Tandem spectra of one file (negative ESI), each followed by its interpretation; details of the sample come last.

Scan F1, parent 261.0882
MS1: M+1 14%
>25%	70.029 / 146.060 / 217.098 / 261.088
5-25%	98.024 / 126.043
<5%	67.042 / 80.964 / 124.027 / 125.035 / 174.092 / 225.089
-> Tentatively O=C(O)CC1NC(=O)C(Cc2ccccc2)NC1=O or a related isomer (C13H14N2O4, [M-H]-). Class: Carboxylic acids and derivatives. RT 84 s. Collision energy 57.
Structure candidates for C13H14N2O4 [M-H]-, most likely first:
- O=C(O)CC1NC(=O)C(Cc2ccccc2)NC1=O: 67%
- 6-amino-3-benzyl-1,4-oxazocane-2,5,8-trione, NC1CC(=O)OC(=O)C(Cc2ccccc2)NC1=O: 5%
- other: 28%
Assigned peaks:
- 70.029 C3H4NO-
- 98.024 C4H4NO2-
- 125.035 C5H5N2O2-
- 146.060 C9H8NO-
- 174.092 C11H12NO- (loss of C2HNO3)
- 217.098 C12H13N2O2- (loss of CO2)
- 261.088 precursor

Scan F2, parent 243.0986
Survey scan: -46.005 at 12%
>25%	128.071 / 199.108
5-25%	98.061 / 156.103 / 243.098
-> Ion formula probably C10H15N2O5-. Class: Carboxylic acids and derivatives. RT 85 s. Collision energy 57.
Assigned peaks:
- 98.061 C5H8NO-
- 128.071 C6H10NO2-
- 156.103 C8H14NO2- (loss of C2HNO3)
- 199.108 C9H15N2O3- (loss of CO2)
- 243.098 precursor

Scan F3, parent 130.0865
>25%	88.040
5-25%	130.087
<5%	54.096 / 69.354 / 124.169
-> Likely formula C6H13NO2 ([M-H]-, ion C6H12NO2-). A better scan would help confirm this. The spectrum may be mixed. RT 81 s. Collision energy 57.
Assigned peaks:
- 88.040 C3H6NO2- (loss of C3H6)
- 130.087 precursor

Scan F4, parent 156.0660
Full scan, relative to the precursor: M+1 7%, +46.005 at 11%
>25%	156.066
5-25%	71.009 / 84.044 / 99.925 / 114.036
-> Ion formula probably C7H10NO3-. RT 77 s. Collision energy 57.

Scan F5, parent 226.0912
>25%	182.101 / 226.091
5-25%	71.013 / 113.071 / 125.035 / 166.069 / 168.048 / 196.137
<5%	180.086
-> Ion formula probably C10H13N2O4-. The selected precursor is its M+1 isotope peak. RT 83 s. Collision energy 57.

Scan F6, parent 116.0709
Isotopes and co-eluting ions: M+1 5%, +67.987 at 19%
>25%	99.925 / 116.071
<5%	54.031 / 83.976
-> Ion formula probably C5H10NO2-. Possibly formed in the source. RT 85 s. Collision energy 57.

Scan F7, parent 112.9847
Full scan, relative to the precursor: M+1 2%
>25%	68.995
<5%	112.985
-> Likely Trifluoroacetic acid, O=C(O)C(F)(F)F (C2HF3O2, [M-H]-). Class: Carboxylic acids and derivatives. A better scan would help confirm this. RT 77 s. Collision energy 57.
Structure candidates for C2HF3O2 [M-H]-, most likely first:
- Trifluoroacetic acid, O=C(O)C(F)(F)F: 77%
- other: 23%
Assigned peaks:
- 68.995 CF3- (loss of CO2)
- 112.985 precursor

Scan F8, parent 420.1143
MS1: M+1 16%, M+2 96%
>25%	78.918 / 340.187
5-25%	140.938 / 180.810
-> Ion formula probably C17H23BrN7O-. RT 79 s. Collision energy 57.
Assigned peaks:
- 78.918 Br-
- 340.187 C17H22N7O- (loss of HBr)

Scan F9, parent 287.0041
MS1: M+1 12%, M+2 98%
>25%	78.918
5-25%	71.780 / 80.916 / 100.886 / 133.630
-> [M-H]- of C10H13BrN2O3; best candidate, uncertain: Propallylonal, C=C(Br)CC1(C(C)C)C(=O)NC(=O)NC1=O. A better scan would help confirm this. RT 79 s. Collision energy 57.
Structure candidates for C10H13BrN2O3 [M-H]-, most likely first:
- Propallylonal, C=C(Br)CC1(C(C)C)C(=O)NC(=O)NC1=O: 63%
- other: 37%
Assigned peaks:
- 78.918 Br-

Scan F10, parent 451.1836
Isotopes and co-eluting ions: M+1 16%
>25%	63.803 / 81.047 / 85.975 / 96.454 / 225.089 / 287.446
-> Composition C20H27N4O8-; not identified further. Another ion of the same compound would help confirm this. Much of the strong signal is not assigned to this ion. RT 85 s. Collision energy 57.

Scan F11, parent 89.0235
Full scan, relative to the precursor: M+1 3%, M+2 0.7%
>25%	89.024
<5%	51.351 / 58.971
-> Composition C3H5O3-; not identified further. Possibly formed in the source. RT 79 s. Collision energy 57.

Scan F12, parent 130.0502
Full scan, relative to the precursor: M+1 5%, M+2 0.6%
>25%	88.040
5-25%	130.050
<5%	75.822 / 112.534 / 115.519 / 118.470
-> Composition C5H8NO3-; not identified further. A better scan would help confirm this. RT 83 s. Collision energy 57.
Structure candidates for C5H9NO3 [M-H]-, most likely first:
- N-acetylalanine, CC(=O)NC(C)C(=O)O: 20%
- N-Acetyl-beta-alanine, CC(=O)NCCC(=O)O: 7%
- other: 73%
Assigned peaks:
- 88.040 C3H6NO2- (loss of C2H2O)
- 130.050 precursor

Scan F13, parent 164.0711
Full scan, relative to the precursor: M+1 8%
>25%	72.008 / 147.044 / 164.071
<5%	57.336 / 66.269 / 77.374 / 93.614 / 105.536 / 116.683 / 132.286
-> C9H11NO2, seen as [M-H]-; assigned to Phenylalanine, NC(Cc1ccccc1)C(=O)O. Class: Carboxylic acids and derivatives. RT 81 s. Collision energy 57.
Structure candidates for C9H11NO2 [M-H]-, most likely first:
- Phenylalanine, NC(Cc1ccccc1)C(=O)O: 97%
- other: 3%
Assigned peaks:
- 72.008 C2H2NO2- (loss of C7H8)
- 147.044 C9H7O2- (loss of NH3)
- 164.071 precursor

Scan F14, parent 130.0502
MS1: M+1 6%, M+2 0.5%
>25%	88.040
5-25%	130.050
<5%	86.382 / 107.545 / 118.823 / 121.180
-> Composition C5H8NO3-; not identified further. A better scan would help confirm this. RT 79 s. Collision energy 57.
Structure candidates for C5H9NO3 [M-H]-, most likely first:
- N-acetylalanine, CC(=O)NC(C)C(=O)O: 19%
- other: 81%
Assigned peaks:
- 88.040 C3H6NO2- (loss of C2H2O)
- 130.050 precursor

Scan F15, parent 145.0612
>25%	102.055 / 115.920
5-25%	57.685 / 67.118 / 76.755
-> Likely formula C5H10N2O3 ([M-H]-, ion C5H9N2O3-). Much of the strong signal is not assigned to this ion. The spectrum may be mixed. RT 82 s. Collision energy 57.

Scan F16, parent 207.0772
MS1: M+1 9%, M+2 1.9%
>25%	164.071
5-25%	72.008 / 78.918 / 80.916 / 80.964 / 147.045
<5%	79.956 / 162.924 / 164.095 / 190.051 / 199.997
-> Likely N-carbamoylphenylalanine, NC(=O)NC(Cc1ccccc1)C(=O)O (C10H12N2O3, [M-H]-). Class: Carboxylic acids and derivatives. RT 78 s. Collision energy 57.
Structure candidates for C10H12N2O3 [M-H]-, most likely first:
- N-carbamoylphenylalanine, NC(=O)NC(Cc1ccccc1)C(=O)O: 77%
- other: 23%
Assigned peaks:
- 72.008 C2H2NO2-
- 147.045 C9H7O2- (loss of CH4N2O)
- 164.071 C9H10NO2- (loss of HNCO)

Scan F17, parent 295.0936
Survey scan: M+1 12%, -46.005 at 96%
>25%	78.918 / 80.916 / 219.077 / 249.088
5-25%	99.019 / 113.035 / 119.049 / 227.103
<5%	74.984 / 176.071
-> Ion formula probably C13H15N2O6-. RT 83 s. Collision energy 57.

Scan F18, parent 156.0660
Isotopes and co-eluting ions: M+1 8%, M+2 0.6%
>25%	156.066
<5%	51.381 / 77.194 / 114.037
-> Ion formula probably C7H10NO3-. A better scan would help confirm this. RT 82 s. Collision energy 57.

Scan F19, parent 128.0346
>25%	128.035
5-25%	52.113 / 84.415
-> Ion formula probably C5H6NO3-. A better scan would help confirm this. RT 82 s. Collision energy 57.

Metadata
Mass spectrometer: Thermo Q Exactive HF hybrid Orbitrap
Study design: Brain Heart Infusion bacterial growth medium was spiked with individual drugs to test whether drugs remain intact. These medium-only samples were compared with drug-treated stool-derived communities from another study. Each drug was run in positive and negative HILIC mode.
Medium: Brain Heart Infusion
Dose: 20 µM
Treatment: Moxonidinehydrochloride
Run type: medium control
Material: bacterial growth medium
Project: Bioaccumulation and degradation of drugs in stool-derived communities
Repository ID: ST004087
